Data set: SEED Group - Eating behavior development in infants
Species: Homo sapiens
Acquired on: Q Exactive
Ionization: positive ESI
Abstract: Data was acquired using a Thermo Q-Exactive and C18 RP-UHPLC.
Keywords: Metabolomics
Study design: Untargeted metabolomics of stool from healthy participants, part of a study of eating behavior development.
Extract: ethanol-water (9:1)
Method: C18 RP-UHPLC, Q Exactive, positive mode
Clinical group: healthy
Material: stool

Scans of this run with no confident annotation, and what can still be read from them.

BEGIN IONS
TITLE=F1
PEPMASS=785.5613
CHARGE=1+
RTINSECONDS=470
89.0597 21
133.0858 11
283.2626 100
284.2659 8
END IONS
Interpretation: Likely CCCCCCCCCCCCCCCC(=O)OCCOCCOCCOCCOCCOCCOCCOCCOCCOCCOCCOCCO or a close isomer (C40H80O14, [M+H]+). Estimated probability 0.72.
Peak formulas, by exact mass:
  m/z 89.0597 C4H9O2+
  m/z 283.2626 C18H35O2+
Candidates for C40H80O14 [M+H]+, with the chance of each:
  CCCCCCCCCCCCCCCC(=O)OCCOCCOCCOCCOCCOCCOCCOCCOCCOCCOCCOCCO 0.72
  not listed 0.28

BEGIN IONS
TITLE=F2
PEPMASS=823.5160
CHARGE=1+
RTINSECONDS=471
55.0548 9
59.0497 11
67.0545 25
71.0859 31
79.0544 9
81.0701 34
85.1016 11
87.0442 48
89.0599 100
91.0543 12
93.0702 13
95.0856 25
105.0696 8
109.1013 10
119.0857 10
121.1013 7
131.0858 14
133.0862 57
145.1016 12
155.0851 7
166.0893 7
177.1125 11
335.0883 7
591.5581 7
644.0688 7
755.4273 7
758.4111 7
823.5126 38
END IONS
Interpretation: [M+K]+ of C40H80O14; a weak lead is CCCCCCCCCCCCCCCC(=O)OCCOCCOCCOCCOCCOCCOCCOCCOCCOCCOCCOCCO or something close to it. This ion alone may not settle the call. Estimated probability 0.57.
Peak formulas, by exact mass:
  m/z 55.0548 C4H7+
  m/z 59.0497 C3H7O+
  m/z 67.0545 C5H7+
  m/z 71.0859 C5H11+
  m/z 79.0544 C6H7+
  m/z 81.0701 C6H9+
  m/z 85.1016 C6H13+
  m/z 87.0442 C4H7O2+
  m/z 89.0599 C4H9O2+
  m/z 91.0543 C7H7+
  m/z 93.0702 C7H9+
  m/z 95.0856 C7H11+
  m/z 105.0696 C8H9+
  m/z 109.1013 C8H13+
  m/z 119.0857 C9H11+
  m/z 121.1013 C9H13+
  m/z 131.0858 C10H11+
  m/z 145.1016 C11H13+
  m/z 155.0851 C12H11+
  m/z 177.1125 C8H17O4+
  m/z 335.0883 C15H20KO6+
  m/z 823.5126 C40H80KO14+ (precursor)

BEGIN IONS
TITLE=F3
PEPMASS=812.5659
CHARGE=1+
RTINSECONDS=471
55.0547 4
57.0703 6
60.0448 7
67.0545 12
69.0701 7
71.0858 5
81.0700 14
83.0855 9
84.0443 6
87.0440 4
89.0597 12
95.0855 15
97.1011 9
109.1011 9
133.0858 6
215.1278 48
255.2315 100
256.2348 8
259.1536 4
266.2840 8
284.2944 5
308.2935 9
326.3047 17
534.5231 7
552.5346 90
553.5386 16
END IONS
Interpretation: Ion formula probably C41H83NO12P+. A better scan would help confirm this. Estimated probability 0.52.
Peak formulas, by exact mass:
  m/z 55.0547 C4H7+
  m/z 57.0703 C4H9+
  m/z 60.0448 C2H6NO+
  m/z 67.0545 C5H7+
  m/z 69.0701 C5H9+
  m/z 71.0858 C5H11+
  m/z 81.0700 C6H9+
  m/z 83.0855 C6H11+
  m/z 84.0443 C4H6NO+
  m/z 87.0440 C4H7O2+
  m/z 95.0855 C7H11+
  m/z 97.1011 C7H13+
  m/z 109.1011 C8H13+
  m/z 215.1278 C11H19O4+
  m/z 255.2315 C16H31O2+
  m/z 259.1536 C13H23O5+
  m/z 266.2840 C18H36N+
  m/z 284.2944 C18H38NO+
  m/z 308.2935 C20H38NO+
  m/z 326.3047 C20H40NO2+
  m/z 534.5231 C35H68NO2+
  m/z 552.5346 C35H70NO3+

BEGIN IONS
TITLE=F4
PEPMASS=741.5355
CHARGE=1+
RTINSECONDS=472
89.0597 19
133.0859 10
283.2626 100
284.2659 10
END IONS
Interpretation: Likely CCCCCCCCCCCCCCCC(=O)OCCOCCOCCOCCOCCOCCOCCOCCOCCOCCOCCO or a close isomer (C38H76O13, [M+H]+). Estimated probability 0.74.
Peak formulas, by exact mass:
  m/z 89.0597 C4H9O2+
  m/z 283.2626 C18H35O2+
Candidates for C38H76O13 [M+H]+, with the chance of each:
  CCCCCCCCCCCCCCCC(=O)OCCOCCOCCOCCOCCOCCOCCOCCOCCOCCOCCO 0.74
  not listed 0.26

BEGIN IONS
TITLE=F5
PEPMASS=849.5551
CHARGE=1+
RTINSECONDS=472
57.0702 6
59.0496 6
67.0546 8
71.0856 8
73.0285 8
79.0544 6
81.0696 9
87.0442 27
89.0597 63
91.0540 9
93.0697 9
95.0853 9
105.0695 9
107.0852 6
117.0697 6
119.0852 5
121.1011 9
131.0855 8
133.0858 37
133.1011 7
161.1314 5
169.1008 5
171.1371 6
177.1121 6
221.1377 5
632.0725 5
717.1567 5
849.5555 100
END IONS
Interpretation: [M+Na]+ of C42H82O15; a weak lead is CCCCCCCCCC(=O)OCCOCCOCCOCCOCCOCCOCCOCCOCCOCCOCCOCCOC(=O)CCCCCCC or something close to it. This ion alone may not settle the call. Estimated probability 0.51.
Peak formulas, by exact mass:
  m/z 57.0702 C4H9+
  m/z 59.0496 C3H7O+
  m/z 67.0546 C5H7+
  m/z 71.0856 C5H11+
  m/z 73.0285 C3H5O2+
  m/z 79.0544 C6H7+
  m/z 81.0696 C6H9+
  m/z 87.0442 C4H7O2+
  m/z 89.0597 C4H9O2+
  m/z 91.0540 C7H7+
  m/z 93.0697 C7H9+
  m/z 95.0853 C7H11+
  m/z 105.0695 C8H9+
  m/z 107.0852 C8H11+
  m/z 117.0697 C9H9+
  m/z 119.0852 C9H11+
  m/z 121.1011 C9H13+
  m/z 131.0855 C10H11+
  m/z 161.1314 C12H17+
  m/z 169.1008 C13H13+
  m/z 171.1371 C10H19O2+
  m/z 177.1121 C8H17O4+
  m/z 221.1377 C10H21O5+
  m/z 849.5555 C42H82NaO15+ (precursor)

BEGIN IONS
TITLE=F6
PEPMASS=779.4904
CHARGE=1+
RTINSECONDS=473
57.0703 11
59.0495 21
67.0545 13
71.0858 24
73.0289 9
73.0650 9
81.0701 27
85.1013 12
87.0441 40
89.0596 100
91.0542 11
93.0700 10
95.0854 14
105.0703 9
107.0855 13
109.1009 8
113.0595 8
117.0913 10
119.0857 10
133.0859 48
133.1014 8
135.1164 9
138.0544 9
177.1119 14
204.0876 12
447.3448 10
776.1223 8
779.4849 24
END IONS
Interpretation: [M+K]+ of C38H76O13; a weak lead is CCCCCCCCCCCCCCCC(=O)OCCOCCOCCOCCOCCOCCOCCOCCOCCOCCOCCO or something close to it. This ion alone may not settle the call. Estimated probability 0.60.
Peak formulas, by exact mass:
  m/z 57.0703 C4H9+
  m/z 59.0495 C3H7O+
  m/z 67.0545 C5H7+
  m/z 71.0858 C5H11+
  m/z 73.0289 C3H5O2+
  m/z 73.0650 C4H9O+
  m/z 81.0701 C6H9+
  m/z 85.1013 C6H13+
  m/z 87.0441 C4H7O2+
  m/z 89.0596 C4H9O2+
  m/z 91.0542 C7H7+
  m/z 93.0700 C7H9+
  m/z 95.0854 C7H11+
  m/z 105.0703 C8H9+
  m/z 107.0855 C8H11+
  m/z 109.1009 C8H13+
  m/z 113.0595 C6H9O2+
  m/z 117.0913 C6H13O2+
  m/z 119.0857 C9H11+
  m/z 135.1164 C10H15+
  m/z 177.1119 C8H17O4+
  m/z 779.4849 C38H76KO13+ (precursor)

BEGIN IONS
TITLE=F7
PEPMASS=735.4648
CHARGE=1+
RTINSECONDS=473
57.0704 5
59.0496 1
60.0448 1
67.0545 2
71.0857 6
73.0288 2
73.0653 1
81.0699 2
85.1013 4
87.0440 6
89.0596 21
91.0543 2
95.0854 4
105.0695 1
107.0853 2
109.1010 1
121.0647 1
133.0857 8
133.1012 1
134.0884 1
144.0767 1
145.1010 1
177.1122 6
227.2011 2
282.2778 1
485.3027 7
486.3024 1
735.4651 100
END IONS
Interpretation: By mass alone: 145.1010 C11H13+, 144.0767 C5H10N3O2+, 121.0647 C8H9O+, 109.1010 C8H13+, 107.0853 C8H11+, 105.0695 C8H9+, 95.0854 C7H11+, 91.0543 C7H7+, 89.0596 C4H9O2+, 87.0440 C4H7O2+, 85.1013 C6H13+, 81.0699 C6H9+, 73.0653 C4H9O+, 73.0288 C3H5O2+, 71.0857 C5H11+, 67.0545 C5H7+, 60.0448 C2H6NO+, 59.0496 C3H7O+, 57.0704 C4H9+. Possible markers: 89.0596 (polyethylene glycol unit).

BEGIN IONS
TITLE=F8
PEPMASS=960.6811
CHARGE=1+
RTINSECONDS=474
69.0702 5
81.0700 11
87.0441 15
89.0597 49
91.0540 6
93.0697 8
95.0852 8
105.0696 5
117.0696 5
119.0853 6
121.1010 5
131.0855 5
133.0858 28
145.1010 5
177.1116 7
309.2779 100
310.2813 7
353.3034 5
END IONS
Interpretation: Ion formula probably C48H98NO17+. This ion alone may not settle the call. Estimated probability 0.55.
Peak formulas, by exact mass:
  m/z 69.0702 C5H9+
  m/z 81.0700 C6H9+
  m/z 87.0441 C4H7O2+
  m/z 89.0597 C4H9O2+
  m/z 91.0540 C7H7+
  m/z 93.0697 C7H9+
  m/z 95.0852 C7H11+
  m/z 105.0696 C8H9+
  m/z 117.0696 C9H9+
  m/z 119.0853 C9H11+
  m/z 121.1010 C9H13+
  m/z 131.0855 C10H11+
  m/z 145.1010 C11H13+
  m/z 177.1116 C8H17O4+
  m/z 309.2779 C20H37O2+
  m/z 353.3034 C22H41O3+

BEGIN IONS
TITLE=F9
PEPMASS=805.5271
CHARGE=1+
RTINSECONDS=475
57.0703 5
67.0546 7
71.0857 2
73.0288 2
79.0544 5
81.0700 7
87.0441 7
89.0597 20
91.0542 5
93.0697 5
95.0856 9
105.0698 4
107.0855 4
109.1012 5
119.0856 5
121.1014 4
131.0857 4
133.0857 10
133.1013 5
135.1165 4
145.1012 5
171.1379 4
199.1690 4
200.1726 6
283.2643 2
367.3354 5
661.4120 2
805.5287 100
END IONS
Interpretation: Ion C40H78NaO14+, likely [M+Na]+ of C40H78O14; structure open. This ion alone may not settle the call. Estimated probability 0.78.
Peak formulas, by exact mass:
  m/z 57.0703 C4H9+
  m/z 67.0546 C5H7+
  m/z 71.0857 C5H11+
  m/z 73.0288 C3H5O2+
  m/z 79.0544 C6H7+
  m/z 81.0700 C6H9+
  m/z 87.0441 C4H7O2+
  m/z 89.0597 C4H9O2+
  m/z 91.0542 C7H7+
  m/z 93.0697 C7H9+
  m/z 95.0856 C7H11+
  m/z 105.0698 C8H9+
  m/z 107.0855 C8H11+
  m/z 109.1012 C8H13+
  m/z 119.0856 C9H11+
  m/z 121.1014 C9H13+
  m/z 131.0857 C10H11+
  m/z 135.1165 C10H15+
  m/z 145.1012 C11H13+
  m/z 171.1379 C10H19O2+
  m/z 199.1690 C12H23O2+
  m/z 367.3354 C27H43+
  m/z 661.4120 C32H62NaO12+ (C8H16O2 lost)
  m/z 805.5287 C40H78NaO14+ (precursor)

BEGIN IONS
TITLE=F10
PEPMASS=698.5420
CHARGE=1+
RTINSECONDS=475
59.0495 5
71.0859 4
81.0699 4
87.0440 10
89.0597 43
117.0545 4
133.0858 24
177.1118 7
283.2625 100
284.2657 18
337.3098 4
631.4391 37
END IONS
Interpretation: By mass alone: 89.0597 C4H9O2+, 87.0440 C4H7O2+, 59.0495 C3H7O+. Possible markers: 89.0597 (polyethylene glycol unit).

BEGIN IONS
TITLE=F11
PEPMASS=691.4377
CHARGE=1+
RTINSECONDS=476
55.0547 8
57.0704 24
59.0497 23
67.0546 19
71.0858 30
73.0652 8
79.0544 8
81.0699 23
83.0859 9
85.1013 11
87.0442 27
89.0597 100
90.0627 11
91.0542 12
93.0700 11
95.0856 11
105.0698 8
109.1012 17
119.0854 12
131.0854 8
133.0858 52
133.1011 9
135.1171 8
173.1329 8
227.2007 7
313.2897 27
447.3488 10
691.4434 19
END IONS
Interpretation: By mass alone: 173.1329 C13H17+, 135.1171 C10H15+, 131.0854 C10H11+, 119.0854 C9H11+, 109.1012 C8H13+, 105.0698 C8H9+, 95.0856 C7H11+, 93.0700 C7H9+, 91.0542 C7H7+, 89.0597 C4H9O2+, 87.0442 C4H7O2+, 85.1013 C6H13+, 83.0859 C6H11+, 81.0699 C6H9+, 79.0544 C6H7+, 73.0652 C4H9O+, 71.0858 C5H11+, 67.0546 C5H7+, 59.0497 C3H7O+, 57.0704 C4H9+, 55.0547 C4H7+. Possible markers: 89.0597 (polyethylene glycol unit). Candidate ion formulas, none certain: C37H64NaO10+, score 0.10.

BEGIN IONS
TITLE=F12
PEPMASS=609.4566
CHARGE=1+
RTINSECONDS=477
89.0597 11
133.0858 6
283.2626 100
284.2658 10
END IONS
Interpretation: Likely CCCCCCCCCCCCCCCC(=O)OCCOCCOCCOCCOCCOCCOCCOCCO or a close isomer (C32H64O10, [M+H]+). Estimated probability 0.73.
Peak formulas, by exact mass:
  m/z 89.0597 C4H9O2+
  m/z 283.2626 C18H35O2+
Candidates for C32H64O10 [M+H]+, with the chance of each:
  CCCCCCCCCCCCCCCC(=O)OCCOCCOCCOCCOCCOCCOCCOCCO 0.73
  not listed 0.27

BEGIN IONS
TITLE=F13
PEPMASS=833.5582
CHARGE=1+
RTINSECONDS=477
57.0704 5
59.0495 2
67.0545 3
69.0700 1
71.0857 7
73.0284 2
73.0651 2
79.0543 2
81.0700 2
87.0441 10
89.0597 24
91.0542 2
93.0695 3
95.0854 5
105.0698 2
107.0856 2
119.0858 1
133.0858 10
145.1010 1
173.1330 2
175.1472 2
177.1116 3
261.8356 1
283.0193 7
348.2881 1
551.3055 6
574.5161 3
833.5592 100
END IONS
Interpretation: Ion formula probably C42H82NaO14+. This ion alone may not settle the call. Estimated probability 0.67.
Peak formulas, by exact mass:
  m/z 57.0704 C4H9+
  m/z 59.0495 C3H7O+
  m/z 67.0545 C5H7+
  m/z 69.0700 C5H9+
  m/z 71.0857 C5H11+
  m/z 73.0284 C3H5O2+
  m/z 73.0651 C4H9O+
  m/z 79.0543 C6H7+
  m/z 81.0700 C6H9+
  m/z 87.0441 C4H7O2+
  m/z 89.0597 C4H9O2+
  m/z 91.0542 C7H7+
  m/z 93.0695 C7H9+
  m/z 95.0854 C7H11+
  m/z 105.0698 C8H9+
  m/z 107.0856 C8H11+
  m/z 119.0858 C9H11+
  m/z 145.1010 C11H13+
  m/z 173.1330 C13H17+
  m/z 175.1472 C13H19+
  m/z 177.1116 C8H17O4+
  m/z 833.5592 C42H82NaO14+ (precursor)

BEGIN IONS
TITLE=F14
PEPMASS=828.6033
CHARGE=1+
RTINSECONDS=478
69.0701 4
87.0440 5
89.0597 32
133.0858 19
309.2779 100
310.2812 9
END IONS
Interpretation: [M+NH4]+ of C42H82O14; a weak lead is CCCCCCCCC=CCCCCCCCC(=O)OCCOCCOCCOCCOCCOCCOCCOCCOCCOCCOCCOCCO or something close to it. Estimated probability 0.69.
Peak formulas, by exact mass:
  m/z 69.0701 C5H9+
  m/z 87.0440 C4H7O2+
  m/z 89.0597 C4H9O2+
  m/z 309.2779 C20H37O2+
Candidates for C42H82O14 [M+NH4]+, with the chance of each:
  CCCCCCCCC=CCCCCCCCC(=O)OCCOCCOCCOCCOCCOCCOCCOCCOCCOCCOCCOCCO 0.69
  not listed 0.31

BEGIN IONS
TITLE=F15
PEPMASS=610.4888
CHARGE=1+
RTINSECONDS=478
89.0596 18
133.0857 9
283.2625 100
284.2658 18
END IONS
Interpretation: Ion formula probably C32H68NO9+. A better scan would help confirm this. Estimated probability 0.73.
Peak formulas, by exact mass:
  m/z 283.2625 C18H35O2+
Candidates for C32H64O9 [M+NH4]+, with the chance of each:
  CCCCCCCCCCCCCCCC(=O)OCCOCCOCCOCCOCCOCCOCCOCC 0.31
  CCCCCCCCCCCCCCCCCC(=O)OCCOCCOCCOCCOCCOCCOCCO 0.05
  not listed 0.64

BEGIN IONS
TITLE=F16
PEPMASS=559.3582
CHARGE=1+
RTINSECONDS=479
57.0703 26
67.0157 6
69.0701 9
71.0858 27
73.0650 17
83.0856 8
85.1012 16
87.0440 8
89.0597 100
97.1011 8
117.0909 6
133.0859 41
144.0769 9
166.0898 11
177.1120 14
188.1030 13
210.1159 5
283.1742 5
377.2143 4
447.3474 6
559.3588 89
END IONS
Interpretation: By mass alone: 144.0769 C5H10N3O2+, 117.0909 C6H13O2+, 97.1011 C7H13+, 89.0597 C4H9O2+, 87.0440 C4H7O2+, 85.1012 C6H13+, 83.0856 C6H11+, 73.0650 C4H9O+, 71.0858 C5H11+, 69.0701 C5H9+, 57.0703 C4H9+. Possible markers: 89.0597 (polyethylene glycol unit).

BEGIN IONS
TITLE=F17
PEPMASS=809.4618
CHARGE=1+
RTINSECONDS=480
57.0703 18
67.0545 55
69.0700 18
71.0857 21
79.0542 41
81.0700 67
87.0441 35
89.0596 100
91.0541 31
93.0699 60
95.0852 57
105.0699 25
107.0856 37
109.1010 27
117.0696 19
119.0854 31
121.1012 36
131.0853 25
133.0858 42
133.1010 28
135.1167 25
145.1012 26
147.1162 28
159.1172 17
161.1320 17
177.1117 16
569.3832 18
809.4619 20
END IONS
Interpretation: By mass alone: 161.1320 C12H17+, 159.1172 C12H15+, 147.1162 C11H15+, 145.1012 C11H13+, 135.1167 C10H15+, 131.0853 C10H11+, 121.1012 C9H13+, 119.0854 C9H11+, 117.0696 C9H9+, 109.1010 C8H13+, 107.0856 C8H11+, 105.0699 C8H9+, 95.0852 C7H11+, 93.0699 C7H9+, 91.0541 C7H7+, 89.0596 C4H9O2+, 87.0441 C4H7O2+, 81.0700 C6H9+, 79.0542 C6H7+, 71.0857 C5H11+, 69.0700 C5H9+, 67.0545 C5H7+, 57.0703 C4H9+. Possible markers: 91.0541 (benzyl or tropylium), 89.0596 (polyethylene glycol unit).

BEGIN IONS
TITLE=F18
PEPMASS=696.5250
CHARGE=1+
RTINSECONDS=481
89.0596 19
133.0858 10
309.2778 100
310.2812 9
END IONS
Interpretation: [M+NH4]+ of C36H70O11; a weak lead is CCCCCCCCC=CCCCCCCCC(=O)OCCOCCOCCOCCOCCOCCOCCOCCOCCO or something close to it. Estimated probability 0.65.
Peak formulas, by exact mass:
  m/z 89.0596 C4H9O2+
  m/z 309.2778 C20H37O2+
Candidates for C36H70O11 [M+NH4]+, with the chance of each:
  CCCCCCCCC=CCCCCCCCC(=O)OCCOCCOCCOCCOCCOCCOCCOCCOCCO 0.65
  not listed 0.35

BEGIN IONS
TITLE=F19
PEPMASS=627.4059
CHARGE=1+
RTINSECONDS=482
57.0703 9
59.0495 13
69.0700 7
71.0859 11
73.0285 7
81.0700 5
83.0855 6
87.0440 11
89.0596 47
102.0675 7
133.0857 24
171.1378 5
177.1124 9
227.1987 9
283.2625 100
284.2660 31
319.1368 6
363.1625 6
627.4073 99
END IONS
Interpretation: Ion formula probably C32H60NaO10+. Estimated probability 0.59.
Peak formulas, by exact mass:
  m/z 57.0703 C4H9+
  m/z 59.0495 C3H7O+
  m/z 69.0700 C5H9+
  m/z 71.0859 C5H11+
  m/z 73.0285 C3H5O2+
  m/z 81.0700 C6H9+
  m/z 83.0855 C6H11+
  m/z 87.0440 C4H7O2+
  m/z 89.0596 C4H9O2+
  m/z 171.1378 C10H19O2+
  m/z 177.1124 C8H17O4+
  m/z 283.2625 C18H35O2+
  m/z 319.1368 C12H24NaO8+
  m/z 363.1625 C14H28NaO9+
  m/z 627.4073 C32H60NaO10+ (precursor)
Candidates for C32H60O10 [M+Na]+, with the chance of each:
  Tween 80, CCCCCCCCC=CCCCCCCCC(=O)OCCOCC(OCCO)C1OCC(OCCO)C1OCCO 0.14
  CCCCCCCCC=CCCCCCCCC(=O)OCCOCCOCCOCCOCCOCCOCC(=O)O (in silico) 0.03
  not listed 0.83
